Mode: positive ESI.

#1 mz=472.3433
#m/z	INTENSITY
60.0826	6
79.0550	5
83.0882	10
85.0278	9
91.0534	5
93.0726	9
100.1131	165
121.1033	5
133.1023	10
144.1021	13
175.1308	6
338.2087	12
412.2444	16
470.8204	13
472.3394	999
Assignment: By mass alone: 133.1023 C10H13+, 100.1131 C6H14N+, 85.0278 C4H5O2+. Formula: undetermined. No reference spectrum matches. It comes off at 79 s.

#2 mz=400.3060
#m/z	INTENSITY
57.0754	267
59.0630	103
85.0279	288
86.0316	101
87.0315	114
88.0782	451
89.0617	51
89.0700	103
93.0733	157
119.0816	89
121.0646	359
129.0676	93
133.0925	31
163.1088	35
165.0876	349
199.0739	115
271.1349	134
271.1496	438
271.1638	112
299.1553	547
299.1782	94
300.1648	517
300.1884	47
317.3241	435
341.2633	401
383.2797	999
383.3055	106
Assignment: Best ion formula, uncertain: C22H42NO5+. This scan alone may not settle the call. It comes off at 81 s.

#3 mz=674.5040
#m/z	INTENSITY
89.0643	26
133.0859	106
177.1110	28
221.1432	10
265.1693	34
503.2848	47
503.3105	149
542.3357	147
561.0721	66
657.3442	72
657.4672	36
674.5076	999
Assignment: Best ion formula, uncertain: C33H72NO12+. It comes off at 81 s.

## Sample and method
Organism: Mus musculus
Study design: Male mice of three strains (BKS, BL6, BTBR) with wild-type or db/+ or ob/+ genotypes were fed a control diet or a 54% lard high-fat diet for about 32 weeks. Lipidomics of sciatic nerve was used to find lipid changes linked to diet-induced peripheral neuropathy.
Genotype: ob/+ heterozygote
Time: 36 weeks of age
Method: QTOF positive mode
Treatment: high-fat diet (54% kcal lard)
Strain: BTBR
Material: sciatic nerve
Data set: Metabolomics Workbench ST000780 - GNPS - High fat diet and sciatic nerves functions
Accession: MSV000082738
